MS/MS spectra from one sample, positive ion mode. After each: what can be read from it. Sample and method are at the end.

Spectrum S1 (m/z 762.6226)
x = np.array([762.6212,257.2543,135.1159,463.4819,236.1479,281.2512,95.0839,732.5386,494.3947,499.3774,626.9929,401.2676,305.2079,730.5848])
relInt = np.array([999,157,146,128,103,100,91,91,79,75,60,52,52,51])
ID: Fragments with one fitting formula: 135.1159 C10H15+. No confident formula. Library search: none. Elutes at 12.0 min.

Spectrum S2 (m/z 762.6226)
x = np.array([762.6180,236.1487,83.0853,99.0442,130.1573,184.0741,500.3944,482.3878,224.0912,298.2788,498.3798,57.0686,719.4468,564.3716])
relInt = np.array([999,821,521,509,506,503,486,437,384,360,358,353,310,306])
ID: Fragments with one fitting formula: 99.0442 C5H7O2+, 83.0853 C6H11+. No confident formula. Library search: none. Elutes at 12.0 min.

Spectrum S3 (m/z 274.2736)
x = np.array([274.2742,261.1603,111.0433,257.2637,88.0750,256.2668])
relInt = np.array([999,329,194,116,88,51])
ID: Best ion formula, uncertain: C16H36NO2+. Elutes at 12.0 min.

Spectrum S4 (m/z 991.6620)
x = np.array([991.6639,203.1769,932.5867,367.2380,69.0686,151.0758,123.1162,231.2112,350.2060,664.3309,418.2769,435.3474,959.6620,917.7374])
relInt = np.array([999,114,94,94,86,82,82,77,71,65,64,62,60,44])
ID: Neutral losses: C3H9N to 932.5867. Fragments with one fitting formula: 123.1162 C9H15+. No confident formula. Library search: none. Elutes at 12.0 min.

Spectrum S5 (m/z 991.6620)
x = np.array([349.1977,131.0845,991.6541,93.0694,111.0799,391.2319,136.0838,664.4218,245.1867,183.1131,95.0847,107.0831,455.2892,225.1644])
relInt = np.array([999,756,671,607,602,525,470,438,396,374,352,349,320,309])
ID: Fragments with one fitting formula: 95.0847 C7H11+, 93.0694 C7H9+. No confident formula. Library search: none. Elutes at 12.0 min.

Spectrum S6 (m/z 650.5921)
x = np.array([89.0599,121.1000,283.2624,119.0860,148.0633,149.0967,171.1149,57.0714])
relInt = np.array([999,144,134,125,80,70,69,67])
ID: Fragments with one fitting formula: 149.0967 C10H13O+, 119.0860 C9H11+, 89.0599 C4H9O2+. No confident formula. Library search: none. Elutes at 12.1 min.

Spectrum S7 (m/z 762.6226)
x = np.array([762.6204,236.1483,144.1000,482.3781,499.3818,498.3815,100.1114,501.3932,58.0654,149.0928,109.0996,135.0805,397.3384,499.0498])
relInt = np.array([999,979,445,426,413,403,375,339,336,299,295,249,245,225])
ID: Fragments with one fitting formula: 135.0805 C9H11O+, 100.1114 C6H14N+, 58.0654 C3H8N+. No confident formula. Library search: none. Elutes at 12.1 min.

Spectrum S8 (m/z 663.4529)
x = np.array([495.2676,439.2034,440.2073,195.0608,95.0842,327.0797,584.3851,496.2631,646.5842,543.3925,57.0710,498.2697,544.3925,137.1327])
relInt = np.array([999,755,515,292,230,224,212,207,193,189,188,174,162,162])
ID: Ion C42H64O4P+, likely [M+H]+ of C42H63O4P; structure open. Elutes at 12.1 min.

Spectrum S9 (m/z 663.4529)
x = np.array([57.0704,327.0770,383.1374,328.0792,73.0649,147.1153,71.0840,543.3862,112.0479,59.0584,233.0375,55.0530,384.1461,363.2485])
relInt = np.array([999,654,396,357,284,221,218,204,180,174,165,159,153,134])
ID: The ion is C42H64O4P+. This scan alone may not settle the call. Elutes at 12.1 min.

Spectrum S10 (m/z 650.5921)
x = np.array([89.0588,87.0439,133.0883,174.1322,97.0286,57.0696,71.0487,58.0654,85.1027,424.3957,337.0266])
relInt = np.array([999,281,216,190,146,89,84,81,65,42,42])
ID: Fragments with one fitting formula: 97.0286 C5H5O2+, 89.0588 C4H9O2+, 87.0439 C4H7O2+, 58.0654 C3H8N+, 57.0696 C4H9+. No confident formula. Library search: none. Elutes at 12.1 min.

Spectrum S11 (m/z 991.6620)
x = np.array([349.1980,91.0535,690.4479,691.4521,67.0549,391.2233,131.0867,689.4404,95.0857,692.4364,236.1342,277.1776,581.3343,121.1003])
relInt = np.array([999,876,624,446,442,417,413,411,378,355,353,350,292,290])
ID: Fragments with one fitting formula: 121.1003 C9H13+, 95.0857 C7H11+, 91.0535 C7H7+, 67.0549 C5H7+. No confident formula. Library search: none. Elutes at 12.1 min.

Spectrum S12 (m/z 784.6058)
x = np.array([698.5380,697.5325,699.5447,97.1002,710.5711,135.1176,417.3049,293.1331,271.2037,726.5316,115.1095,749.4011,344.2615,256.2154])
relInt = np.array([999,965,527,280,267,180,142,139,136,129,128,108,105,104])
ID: Fragments with one fitting formula: 135.1176 C10H15+, 97.1002 C7H13+. No confident formula. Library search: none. Elutes at 12.1 min.

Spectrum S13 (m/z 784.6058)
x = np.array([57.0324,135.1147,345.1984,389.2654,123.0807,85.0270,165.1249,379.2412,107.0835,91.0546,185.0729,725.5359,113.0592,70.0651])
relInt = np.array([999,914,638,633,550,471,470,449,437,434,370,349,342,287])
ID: Fragments with one fitting formula: 123.0807 C8H11O+, 91.0546 C7H7+, 70.0651 C4H8N+. No confident formula. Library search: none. Elutes at 12.1 min.

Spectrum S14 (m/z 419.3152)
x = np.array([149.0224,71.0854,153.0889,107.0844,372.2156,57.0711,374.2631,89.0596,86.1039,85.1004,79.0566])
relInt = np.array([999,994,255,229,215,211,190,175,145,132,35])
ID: Tentatively Diisononyl phthalate, CC(C)CCCCCCOC(=O)c1ccccc1C(=O)OCCCCCCC(C)C or a related isomer (C26H42O4, [M+H]+). (p = 0.55). Elutes at 12.1 min.
Chance of each structure for C26H42O4 [M+H]+: Diisononyl phthalate, CC(C)CCCCCCOC(=O)c1ccccc1C(=O)OCCCCCCC(C)C (0.55); Bis(3,5,5-trimethylhexyl) phthalate, CC(CCOC(=O)c1ccccc1C(=O)OCCC(C)CC(C)(C)C)CC(C)(C)C (0.07); CC(C)CCCCCCCOC(=O)c1ccccc1C(=O)OCCCCCC(C)C (0.05); bis(2,6-dimethylheptyl) benzene-1,2-dicarboxylate, CC(C)CCCC(C)COC(=O)c1ccccc1C(=O)OCC(C)CCCC(C)C (0.03); none of these (0.30)
Peaks: m/z 71.0854 C5H11+; m/z 85.1004 C6H13+; m/z 149.0224 C8H5O3+

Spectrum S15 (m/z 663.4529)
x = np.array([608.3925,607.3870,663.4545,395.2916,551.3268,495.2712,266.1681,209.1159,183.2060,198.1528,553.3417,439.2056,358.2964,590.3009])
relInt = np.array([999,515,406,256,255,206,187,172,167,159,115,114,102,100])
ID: The ion is C42H64O4P+. Elutes at 12.1 min.

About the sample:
Organism or sample type: Tunicata
Acquired on: 6545 Q-TOF LC/MS
Preparation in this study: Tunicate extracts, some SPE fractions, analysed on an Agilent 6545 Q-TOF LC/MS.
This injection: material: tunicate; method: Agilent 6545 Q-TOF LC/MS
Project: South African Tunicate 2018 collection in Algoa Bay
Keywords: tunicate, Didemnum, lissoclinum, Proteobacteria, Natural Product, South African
